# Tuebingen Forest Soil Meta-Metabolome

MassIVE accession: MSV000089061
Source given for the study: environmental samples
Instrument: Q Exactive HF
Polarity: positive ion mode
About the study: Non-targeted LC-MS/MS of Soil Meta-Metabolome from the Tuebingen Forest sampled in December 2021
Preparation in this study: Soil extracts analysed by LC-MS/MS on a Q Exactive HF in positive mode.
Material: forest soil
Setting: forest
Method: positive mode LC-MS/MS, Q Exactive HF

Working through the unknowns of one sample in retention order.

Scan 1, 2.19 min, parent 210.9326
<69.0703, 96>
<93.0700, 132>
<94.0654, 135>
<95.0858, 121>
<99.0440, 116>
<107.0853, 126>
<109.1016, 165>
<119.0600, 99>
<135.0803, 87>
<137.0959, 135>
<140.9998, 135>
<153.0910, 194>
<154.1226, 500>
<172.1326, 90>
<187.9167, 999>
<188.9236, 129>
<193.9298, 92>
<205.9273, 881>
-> Probably not a sample metabolite as such: iron adduct ion, FeC3H6NO4Cl+. A better scan would help confirm this.

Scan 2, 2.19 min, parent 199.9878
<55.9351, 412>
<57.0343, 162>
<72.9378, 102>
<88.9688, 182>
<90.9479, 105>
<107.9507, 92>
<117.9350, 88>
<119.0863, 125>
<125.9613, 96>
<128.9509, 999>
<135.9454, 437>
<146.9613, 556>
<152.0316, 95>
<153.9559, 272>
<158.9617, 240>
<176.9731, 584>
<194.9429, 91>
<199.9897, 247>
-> Reads as inorganic or metal-containing ion.

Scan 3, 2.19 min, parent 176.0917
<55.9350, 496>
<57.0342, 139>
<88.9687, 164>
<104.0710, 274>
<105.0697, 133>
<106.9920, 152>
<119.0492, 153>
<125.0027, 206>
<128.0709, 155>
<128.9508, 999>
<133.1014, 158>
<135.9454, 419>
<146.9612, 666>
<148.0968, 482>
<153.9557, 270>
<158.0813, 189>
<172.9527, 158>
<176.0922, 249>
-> Best ion formula, uncertain: C7H14NO4+. Much of the strong signal is not assigned to this ion.
